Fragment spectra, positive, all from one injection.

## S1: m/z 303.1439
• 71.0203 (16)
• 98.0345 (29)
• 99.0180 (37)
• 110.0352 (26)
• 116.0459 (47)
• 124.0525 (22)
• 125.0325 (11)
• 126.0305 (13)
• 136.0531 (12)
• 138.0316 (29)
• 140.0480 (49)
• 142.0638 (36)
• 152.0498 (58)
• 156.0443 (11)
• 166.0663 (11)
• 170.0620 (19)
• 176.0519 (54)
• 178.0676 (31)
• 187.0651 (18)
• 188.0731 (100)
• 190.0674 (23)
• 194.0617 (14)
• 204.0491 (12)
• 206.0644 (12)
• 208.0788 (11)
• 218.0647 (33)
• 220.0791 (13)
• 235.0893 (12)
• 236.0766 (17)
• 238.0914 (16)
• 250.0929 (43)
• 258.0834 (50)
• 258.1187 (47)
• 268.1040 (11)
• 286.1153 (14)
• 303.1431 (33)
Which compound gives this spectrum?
By mass alone: 99.0180 C3H3N2O2+, 98.0345 C3H4N3O+. No formula scored well. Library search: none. tR 21 s.

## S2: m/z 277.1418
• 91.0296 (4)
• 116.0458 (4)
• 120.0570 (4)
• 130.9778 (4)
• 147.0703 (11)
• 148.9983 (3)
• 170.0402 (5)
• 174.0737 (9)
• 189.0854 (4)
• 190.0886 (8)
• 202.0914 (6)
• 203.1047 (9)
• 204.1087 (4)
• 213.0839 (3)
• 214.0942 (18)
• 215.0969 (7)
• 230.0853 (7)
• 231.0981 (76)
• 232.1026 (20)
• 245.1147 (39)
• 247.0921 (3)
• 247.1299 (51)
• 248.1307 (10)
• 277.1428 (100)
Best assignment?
Ion formula probably C14H22NaO4+. tR 133 s.
Annotated peaks: 277.1428 precursor | 247.1299 C13H20NaO3+ | 245.1147 C13H18NaO3+ | 231.0981 C12H16NaO3+ | 203.1047 C11H16NaO2+

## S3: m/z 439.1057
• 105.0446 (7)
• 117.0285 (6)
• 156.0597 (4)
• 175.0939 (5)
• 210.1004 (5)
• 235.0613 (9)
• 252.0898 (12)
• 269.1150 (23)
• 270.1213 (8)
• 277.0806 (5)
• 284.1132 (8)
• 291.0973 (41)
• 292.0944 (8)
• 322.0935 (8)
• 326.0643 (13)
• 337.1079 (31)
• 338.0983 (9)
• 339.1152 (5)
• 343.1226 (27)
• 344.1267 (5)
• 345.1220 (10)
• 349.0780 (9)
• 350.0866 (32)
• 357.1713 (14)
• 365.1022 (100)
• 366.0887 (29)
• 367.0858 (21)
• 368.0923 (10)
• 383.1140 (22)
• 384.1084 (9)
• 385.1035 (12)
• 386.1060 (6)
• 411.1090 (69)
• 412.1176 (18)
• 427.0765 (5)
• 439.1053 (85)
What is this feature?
Precursor loses CO to 411.1090. By mass alone: 105.0446 C6H5N2+. No formula scored well. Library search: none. tR 156 s.

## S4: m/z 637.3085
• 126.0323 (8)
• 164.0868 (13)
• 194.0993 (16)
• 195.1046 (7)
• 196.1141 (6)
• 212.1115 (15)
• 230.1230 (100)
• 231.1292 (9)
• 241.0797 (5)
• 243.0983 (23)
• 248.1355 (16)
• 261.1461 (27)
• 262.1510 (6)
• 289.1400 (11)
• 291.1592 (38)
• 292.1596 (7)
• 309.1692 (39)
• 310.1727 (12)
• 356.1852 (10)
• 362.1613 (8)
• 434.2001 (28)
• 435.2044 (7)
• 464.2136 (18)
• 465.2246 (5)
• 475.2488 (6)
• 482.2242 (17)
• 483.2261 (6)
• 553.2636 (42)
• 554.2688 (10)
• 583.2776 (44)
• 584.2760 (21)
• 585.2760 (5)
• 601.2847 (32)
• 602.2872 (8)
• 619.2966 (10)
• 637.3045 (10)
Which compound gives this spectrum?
Precursor loses 2 H2O to 601.2847, 3 H2O to 583.2776. No formula scored well. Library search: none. tR 182 s.

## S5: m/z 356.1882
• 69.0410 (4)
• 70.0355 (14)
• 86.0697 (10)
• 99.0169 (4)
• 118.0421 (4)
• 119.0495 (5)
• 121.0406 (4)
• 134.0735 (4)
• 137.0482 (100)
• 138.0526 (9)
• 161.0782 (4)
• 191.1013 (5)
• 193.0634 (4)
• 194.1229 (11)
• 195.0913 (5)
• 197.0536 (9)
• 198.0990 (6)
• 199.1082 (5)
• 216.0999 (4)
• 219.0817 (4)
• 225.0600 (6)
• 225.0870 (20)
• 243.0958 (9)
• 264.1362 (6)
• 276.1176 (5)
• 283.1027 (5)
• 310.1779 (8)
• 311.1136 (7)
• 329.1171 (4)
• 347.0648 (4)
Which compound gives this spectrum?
Ion formula probably C21H26NO4+. A better scan would help confirm this. tR 183 s.

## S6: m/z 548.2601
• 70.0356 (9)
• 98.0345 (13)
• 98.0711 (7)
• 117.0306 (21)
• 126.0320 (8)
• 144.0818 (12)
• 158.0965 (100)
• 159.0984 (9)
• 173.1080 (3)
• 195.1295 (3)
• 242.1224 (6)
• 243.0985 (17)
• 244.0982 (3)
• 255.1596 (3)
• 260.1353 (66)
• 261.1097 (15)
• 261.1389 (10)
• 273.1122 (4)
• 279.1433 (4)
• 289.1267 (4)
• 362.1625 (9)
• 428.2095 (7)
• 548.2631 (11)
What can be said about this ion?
By mass alone: 158.0965 C11H12N+, 98.0711 C4H8N3+, 98.0345 C3H4N3O+. No formula scored well. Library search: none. tR 195 s.

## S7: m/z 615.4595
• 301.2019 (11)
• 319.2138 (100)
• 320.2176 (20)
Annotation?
Tentative formulas, best first: C33H63N2O8+ (93% of fragment height). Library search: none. tR 304 s.

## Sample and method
Organism listed for the study: Several mushrooms species
MS platform: impact HD
Sample metadata: material: mushroom fruiting body tissue; extract: methanol; setting: wild collected, mushroom festival, rural
Data set: Mount Pisgah Mushrooms 2019 Samples
